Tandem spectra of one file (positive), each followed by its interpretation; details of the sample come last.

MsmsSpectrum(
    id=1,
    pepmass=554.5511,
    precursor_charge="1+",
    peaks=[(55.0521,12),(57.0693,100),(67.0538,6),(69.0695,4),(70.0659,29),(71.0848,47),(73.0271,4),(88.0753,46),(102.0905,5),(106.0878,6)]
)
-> Best ion formula, uncertain: C35H72NO3+. tR 2.9 min.
Assigned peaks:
73.0271 = C3H5O2+
71.0848 = C5H11+
69.0695 = C5H9+
67.0538 = C5H7+
57.0693 = C4H9+

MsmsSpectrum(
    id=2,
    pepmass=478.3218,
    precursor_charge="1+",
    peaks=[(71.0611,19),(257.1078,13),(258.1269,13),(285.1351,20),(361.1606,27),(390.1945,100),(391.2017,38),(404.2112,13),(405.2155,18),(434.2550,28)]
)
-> The ion is C33H40N3+. Much of the strong signal is not assigned to this ion. tR 3.0 min.

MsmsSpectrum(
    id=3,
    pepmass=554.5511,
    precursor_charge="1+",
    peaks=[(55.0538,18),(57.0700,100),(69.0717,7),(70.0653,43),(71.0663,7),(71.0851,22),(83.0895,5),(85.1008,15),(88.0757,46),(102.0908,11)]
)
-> Best ion formula, uncertain: C35H72NO3+. tR 3.0 min.
Assigned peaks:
85.1008 = C6H13+
71.0851 = C5H11+
57.0700 = C4H9+
55.0538 = C4H7+

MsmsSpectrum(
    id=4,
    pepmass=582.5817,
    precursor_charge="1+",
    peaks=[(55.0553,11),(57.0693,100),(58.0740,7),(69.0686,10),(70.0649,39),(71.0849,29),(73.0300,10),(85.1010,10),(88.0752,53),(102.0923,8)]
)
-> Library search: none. Ranked ion formulas (unconfirmed): C37H76NO3+ 0.75. The first would be C37H75NO3 as [M+H]+. Assuming C37H76NO3+: fragments: 102.0923 C5H12NO+, 88.0752 C4H10NO+, 85.1010 C6H13+, 71.0849 C5H11+, 70.0649 C4H8N+, 69.0686 C5H9+, 57.0693 C4H9+, 55.0553 C4H7+. tR 3.3 min.

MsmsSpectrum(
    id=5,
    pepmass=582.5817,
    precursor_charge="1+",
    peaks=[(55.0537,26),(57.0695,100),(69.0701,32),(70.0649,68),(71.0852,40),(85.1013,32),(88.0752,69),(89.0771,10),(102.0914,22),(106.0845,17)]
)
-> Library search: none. Ranked ion formulas (unconfirmed): C37H76NO3+ 0.71. The first would be C37H75NO3 as [M+H]+. Assuming C37H76NO3+: peaks explained: 106.0845 C4H12NO2+, 102.0914 C5H12NO+, 88.0752 C4H10NO+, 85.1013 C6H13+, 71.0852 C5H11+, 70.0649 C4H8N+, 69.0701 C5H9+, 57.0695 C4H9+, 55.0537 C4H7+. tR 3.3 min.

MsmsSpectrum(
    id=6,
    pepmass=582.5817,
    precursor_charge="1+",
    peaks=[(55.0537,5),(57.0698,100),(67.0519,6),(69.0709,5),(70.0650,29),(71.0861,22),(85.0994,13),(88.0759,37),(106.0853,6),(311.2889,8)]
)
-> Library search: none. Ranked ion formulas (unconfirmed): C37H76NO3+ 0.72. The first would be C37H75NO3 as [M+H]+. Assuming C37H76NO3+: fragment formulas: 106.0853 C4H12NO2+, 88.0759 C4H10NO+, 85.0994 C6H13+, 71.0861 C5H11+, 70.0650 C4H8N+, 69.0709 C5H9+, 57.0698 C4H9+, 55.0537 C4H7+. tR 3.0 min.

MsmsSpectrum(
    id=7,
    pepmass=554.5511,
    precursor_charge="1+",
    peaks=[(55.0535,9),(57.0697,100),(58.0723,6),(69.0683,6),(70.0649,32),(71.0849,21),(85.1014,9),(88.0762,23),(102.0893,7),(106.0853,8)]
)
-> Best ion formula, uncertain: C35H72NO3+. tR 3.1 min.
Assigned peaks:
85.1014 = C6H13+
71.0849 = C5H11+
69.0683 = C5H9+
57.0697 = C4H9+
55.0535 = C4H7+

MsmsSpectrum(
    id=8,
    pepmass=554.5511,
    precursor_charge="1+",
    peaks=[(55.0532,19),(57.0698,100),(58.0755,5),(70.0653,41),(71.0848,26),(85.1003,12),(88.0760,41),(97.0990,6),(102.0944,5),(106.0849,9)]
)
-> Best ion formula, uncertain: C35H72NO3+. tR 3.2 min.
Assigned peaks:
85.1003 = C6H13+
71.0848 = C5H11+
57.0698 = C4H9+
55.0532 = C4H7+

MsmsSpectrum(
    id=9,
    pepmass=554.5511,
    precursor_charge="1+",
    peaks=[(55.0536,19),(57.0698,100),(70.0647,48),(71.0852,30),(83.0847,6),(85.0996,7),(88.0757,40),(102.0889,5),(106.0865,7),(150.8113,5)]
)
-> Best ion formula, uncertain: C35H72NO3+. tR 2.9 min.
Assigned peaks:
85.0996 = C6H13+
83.0847 = C6H11+
71.0852 = C5H11+
57.0698 = C4H9+
55.0536 = C4H7+

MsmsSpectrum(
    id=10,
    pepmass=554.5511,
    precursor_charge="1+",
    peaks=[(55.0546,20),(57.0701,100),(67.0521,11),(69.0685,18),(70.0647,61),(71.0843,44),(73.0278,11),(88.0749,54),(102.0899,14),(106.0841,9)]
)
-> Best ion formula, uncertain: C35H72NO3+. tR 2.9 min.
Assigned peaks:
73.0278 = C3H5O2+
71.0843 = C5H11+
69.0685 = C5H9+
57.0701 = C4H9+
55.0546 = C4H7+

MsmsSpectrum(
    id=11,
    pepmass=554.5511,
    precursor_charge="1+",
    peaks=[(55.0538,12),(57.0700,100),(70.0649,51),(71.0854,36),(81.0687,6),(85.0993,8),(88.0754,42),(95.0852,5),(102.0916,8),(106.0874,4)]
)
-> Best ion formula, uncertain: C35H72NO3+. tR 2.9 min.
Assigned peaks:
95.0852 = C7H11+
85.0993 = C6H13+
81.0687 = C6H9+
71.0854 = C5H11+
57.0700 = C4H9+
55.0538 = C4H7+

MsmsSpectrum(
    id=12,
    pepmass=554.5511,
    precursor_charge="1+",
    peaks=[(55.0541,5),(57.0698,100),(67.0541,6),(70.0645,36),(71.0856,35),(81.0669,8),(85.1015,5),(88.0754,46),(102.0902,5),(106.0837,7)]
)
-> Best ion formula, uncertain: C35H72NO3+. tR 3.2 min.
Assigned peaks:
85.1015 = C6H13+
71.0856 = C5H11+
67.0541 = C5H7+
57.0698 = C4H9+
55.0541 = C4H7+

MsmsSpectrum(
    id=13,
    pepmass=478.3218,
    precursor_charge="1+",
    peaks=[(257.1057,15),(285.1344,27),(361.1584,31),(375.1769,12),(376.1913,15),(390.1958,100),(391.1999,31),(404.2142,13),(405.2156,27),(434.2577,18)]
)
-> The ion is C33H40N3+. This scan alone may not settle the call. Much of the strong signal is not assigned to this ion. tR 3.0 min.

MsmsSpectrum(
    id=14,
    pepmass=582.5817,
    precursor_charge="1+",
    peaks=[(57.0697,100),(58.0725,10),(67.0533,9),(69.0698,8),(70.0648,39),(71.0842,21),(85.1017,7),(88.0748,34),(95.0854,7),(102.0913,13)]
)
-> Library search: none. Ranked ion formulas (unconfirmed): C37H76NO3+ 0.64. The first would be C37H75NO3 as [M+H]+. Assuming C37H76NO3+: assigned ions: 102.0913 C5H12NO+, 95.0854 C7H11+, 88.0748 C4H10NO+, 85.1017 C6H13+, 71.0842 C5H11+, 70.0648 C4H8N+, 69.0698 C5H9+, 67.0533 C5H7+, 57.0697 C4H9+. tR 3.1 min.

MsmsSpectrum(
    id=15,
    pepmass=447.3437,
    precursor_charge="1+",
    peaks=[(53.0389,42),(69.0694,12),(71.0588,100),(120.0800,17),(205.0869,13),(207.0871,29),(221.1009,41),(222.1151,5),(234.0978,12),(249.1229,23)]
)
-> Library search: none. No confident formula. Low-mass fragments fit 71.0588 C3H7N2+, 69.0694 C5H9+, 53.0389 C4H5+. tR 3.3 min.

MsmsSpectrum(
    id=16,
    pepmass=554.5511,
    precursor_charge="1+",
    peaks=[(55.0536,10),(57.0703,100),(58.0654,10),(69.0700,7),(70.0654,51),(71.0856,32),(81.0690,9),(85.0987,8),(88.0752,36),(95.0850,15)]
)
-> Best ion formula, uncertain: C35H72NO3+. tR 2.9 min.
Assigned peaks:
95.0850 = C7H11+
81.0690 = C6H9+
71.0856 = C5H11+
69.0700 = C5H9+
57.0703 = C4H9+
55.0536 = C4H7+

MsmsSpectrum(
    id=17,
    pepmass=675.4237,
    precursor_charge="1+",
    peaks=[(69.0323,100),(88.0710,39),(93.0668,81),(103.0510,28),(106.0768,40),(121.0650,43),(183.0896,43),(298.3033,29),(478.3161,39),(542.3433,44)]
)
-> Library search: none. No confident formula. tR 3.2 min.

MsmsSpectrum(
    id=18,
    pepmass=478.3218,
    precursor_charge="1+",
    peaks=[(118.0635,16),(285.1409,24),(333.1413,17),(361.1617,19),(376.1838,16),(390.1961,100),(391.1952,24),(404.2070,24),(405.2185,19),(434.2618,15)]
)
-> The ion is C33H40N3+. This scan alone may not settle the call. Much of the strong signal is not assigned to this ion. tR 3.1 min.

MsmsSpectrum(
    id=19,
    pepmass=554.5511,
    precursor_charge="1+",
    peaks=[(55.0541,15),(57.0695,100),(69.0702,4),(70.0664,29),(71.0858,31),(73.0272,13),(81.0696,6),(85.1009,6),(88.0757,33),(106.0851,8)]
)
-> Best ion formula, uncertain: C35H72NO3+. tR 3.3 min.
Assigned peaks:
85.1009 = C6H13+
81.0696 = C6H9+
73.0272 = C3H5O2+
71.0858 = C5H11+
69.0702 = C5H9+
57.0695 = C4H9+
55.0541 = C4H7+

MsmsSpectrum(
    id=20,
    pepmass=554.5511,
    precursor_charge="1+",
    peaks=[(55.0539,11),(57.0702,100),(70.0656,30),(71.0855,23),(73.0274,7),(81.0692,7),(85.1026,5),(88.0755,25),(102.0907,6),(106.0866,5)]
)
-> Best ion formula, uncertain: C35H72NO3+. tR 3.2 min.
Assigned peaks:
81.0692 = C6H9+
73.0274 = C3H5O2+
71.0855 = C5H11+
57.0702 = C4H9+
55.0539 = C4H7+

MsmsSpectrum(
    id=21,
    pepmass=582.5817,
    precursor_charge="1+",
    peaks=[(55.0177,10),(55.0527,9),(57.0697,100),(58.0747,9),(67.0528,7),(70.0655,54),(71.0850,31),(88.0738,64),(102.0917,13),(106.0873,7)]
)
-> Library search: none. Ranked ion formulas (unconfirmed): C37H76NO3+ 0.75. The first would be C37H75NO3 as [M+H]+. Assuming C37H76NO3+: peaks explained: 106.0873 C4H12NO2+, 102.0917 C5H12NO+, 88.0738 C4H10NO+, 71.0850 C5H11+, 70.0655 C4H8N+, 67.0528 C5H7+, 57.0697 C4H9+, 55.0527 C4H7+, 55.0177 C3H3O+. tR 3.2 min.

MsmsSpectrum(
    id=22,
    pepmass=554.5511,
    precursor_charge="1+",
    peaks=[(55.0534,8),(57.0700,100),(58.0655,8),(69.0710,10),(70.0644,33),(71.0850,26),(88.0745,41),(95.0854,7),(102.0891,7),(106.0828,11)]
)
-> Best ion formula, uncertain: C35H72NO3+. tR 3.2 min.
Assigned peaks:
95.0854 = C7H11+
71.0850 = C5H11+
69.0710 = C5H9+
57.0700 = C4H9+
55.0534 = C4H7+

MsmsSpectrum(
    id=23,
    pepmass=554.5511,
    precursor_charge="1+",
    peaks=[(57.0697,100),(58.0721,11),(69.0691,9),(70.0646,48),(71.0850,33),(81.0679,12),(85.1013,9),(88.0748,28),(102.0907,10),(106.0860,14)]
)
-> Best ion formula, uncertain: C35H72NO3+. tR 2.9 min.
Assigned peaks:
85.1013 = C6H13+
71.0850 = C5H11+
69.0691 = C5H9+
57.0697 = C4H9+

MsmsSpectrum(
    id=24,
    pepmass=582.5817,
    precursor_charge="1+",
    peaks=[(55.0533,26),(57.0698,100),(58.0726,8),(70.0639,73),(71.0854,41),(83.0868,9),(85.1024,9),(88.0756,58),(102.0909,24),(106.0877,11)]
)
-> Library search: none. Ranked ion formulas (unconfirmed): C37H76NO3+ 0.76. The first would be C37H75NO3 as [M+H]+. Assuming C37H76NO3+: main product ions: 102.0909 C5H12NO+, 88.0756 C4H10NO+, 85.1024 C6H13+, 83.0868 C6H11+, 71.0854 C5H11+, 70.0639 C4H8N+, 57.0698 C4H9+, 55.0533 C4H7+. tR 2.9 min.

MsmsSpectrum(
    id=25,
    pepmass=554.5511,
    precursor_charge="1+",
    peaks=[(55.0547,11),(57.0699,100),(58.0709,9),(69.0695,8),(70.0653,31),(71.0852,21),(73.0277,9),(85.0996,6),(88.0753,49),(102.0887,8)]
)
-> Best ion formula, uncertain: C35H72NO3+. tR 3.2 min.
Assigned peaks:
85.0996 = C6H13+
73.0277 = C3H5O2+
71.0852 = C5H11+
69.0695 = C5H9+
57.0699 = C4H9+
55.0547 = C4H7+

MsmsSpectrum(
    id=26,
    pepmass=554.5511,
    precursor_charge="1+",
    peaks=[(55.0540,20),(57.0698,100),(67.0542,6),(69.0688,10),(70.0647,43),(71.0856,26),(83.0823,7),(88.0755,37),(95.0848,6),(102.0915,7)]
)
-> Best ion formula, uncertain: C35H72NO3+. tR 2.8 min.
Assigned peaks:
95.0848 = C7H11+
71.0856 = C5H11+
69.0688 = C5H9+
67.0542 = C5H7+
57.0698 = C4H9+
55.0540 = C4H7+

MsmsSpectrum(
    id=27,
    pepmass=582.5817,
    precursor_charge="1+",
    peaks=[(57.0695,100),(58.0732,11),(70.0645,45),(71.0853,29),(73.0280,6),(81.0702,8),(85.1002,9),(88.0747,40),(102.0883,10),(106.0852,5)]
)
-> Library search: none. Ranked ion formulas (unconfirmed): C37H76NO3+ 0.76. The first would be C37H75NO3 as [M+H]+. Assuming C37H76NO3+: fragments: 106.0852 C4H12NO2+, 88.0747 C4H10NO+, 85.1002 C6H13+, 81.0702 C6H9+, 73.0280 C3H5O2+, 71.0853 C5H11+, 70.0645 C4H8N+, 57.0695 C4H9+. tR 2.8 min.

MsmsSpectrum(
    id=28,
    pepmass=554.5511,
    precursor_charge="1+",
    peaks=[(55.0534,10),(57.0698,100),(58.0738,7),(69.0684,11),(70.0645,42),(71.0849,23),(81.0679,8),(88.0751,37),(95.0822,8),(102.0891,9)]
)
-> Best ion formula, uncertain: C35H72NO3+. tR 3.2 min.
Assigned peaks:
71.0849 = C5H11+
69.0684 = C5H9+
57.0698 = C4H9+
55.0534 = C4H7+

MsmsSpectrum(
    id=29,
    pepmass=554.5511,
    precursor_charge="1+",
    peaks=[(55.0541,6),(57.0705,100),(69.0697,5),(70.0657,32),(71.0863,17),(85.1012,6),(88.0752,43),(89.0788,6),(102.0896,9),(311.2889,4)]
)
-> Best ion formula, uncertain: C35H72NO3+. tR 3.2 min.
Assigned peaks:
85.1012 = C6H13+
71.0863 = C5H11+
69.0697 = C5H9+
57.0705 = C4H9+
55.0541 = C4H7+

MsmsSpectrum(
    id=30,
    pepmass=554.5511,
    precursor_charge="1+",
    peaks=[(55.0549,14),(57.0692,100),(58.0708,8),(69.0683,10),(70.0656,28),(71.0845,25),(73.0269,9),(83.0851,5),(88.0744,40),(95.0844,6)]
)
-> Best ion formula, uncertain: C35H72NO3+. tR 3.0 min.
Assigned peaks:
95.0844 = C7H11+
83.0851 = C6H11+
73.0269 = C3H5O2+
71.0845 = C5H11+
69.0683 = C5H9+
57.0692 = C4H9+
55.0549 = C4H7+

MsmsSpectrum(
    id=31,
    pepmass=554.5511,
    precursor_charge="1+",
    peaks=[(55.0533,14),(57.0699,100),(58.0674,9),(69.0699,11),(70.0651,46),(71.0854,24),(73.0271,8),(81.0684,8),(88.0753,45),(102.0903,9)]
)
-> Best ion formula, uncertain: C35H72NO3+. tR 3.0 min.
Assigned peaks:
81.0684 = C6H9+
73.0271 = C3H5O2+
71.0854 = C5H11+
69.0699 = C5H9+
57.0699 = C4H9+
55.0533 = C4H7+

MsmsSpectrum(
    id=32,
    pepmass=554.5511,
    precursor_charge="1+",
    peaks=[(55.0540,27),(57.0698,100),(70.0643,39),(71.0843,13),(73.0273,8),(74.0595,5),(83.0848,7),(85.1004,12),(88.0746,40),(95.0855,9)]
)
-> Best ion formula, uncertain: C35H72NO3+. tR 3.0 min.
Assigned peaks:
95.0855 = C7H11+
85.1004 = C6H13+
83.0848 = C6H11+
73.0273 = C3H5O2+
71.0843 = C5H11+
57.0698 = C4H9+
55.0540 = C4H7+

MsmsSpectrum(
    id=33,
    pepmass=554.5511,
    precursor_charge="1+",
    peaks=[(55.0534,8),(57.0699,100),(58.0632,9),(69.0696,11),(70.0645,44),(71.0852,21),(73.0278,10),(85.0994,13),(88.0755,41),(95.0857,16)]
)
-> Best ion formula, uncertain: C35H72NO3+. tR 3.2 min.
Assigned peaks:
95.0857 = C7H11+
85.0994 = C6H13+
73.0278 = C3H5O2+
71.0852 = C5H11+
69.0696 = C5H9+
57.0699 = C4H9+
55.0534 = C4H7+

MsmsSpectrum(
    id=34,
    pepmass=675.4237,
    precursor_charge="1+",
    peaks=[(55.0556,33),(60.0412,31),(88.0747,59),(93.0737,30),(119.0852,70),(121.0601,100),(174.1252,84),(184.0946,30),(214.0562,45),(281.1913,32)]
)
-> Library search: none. No confident formula. Low-mass fragments fit 88.0747 C4H10NO+, 55.0556 C4H7+. tR 3.2 min.

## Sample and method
Organism: Antarctic bacteria
MS platform: Agilent QTOF
Medium: ISP4
Study: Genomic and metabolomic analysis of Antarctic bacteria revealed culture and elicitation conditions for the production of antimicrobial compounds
Keywords: Metabolome, Antarctic, Bacteria
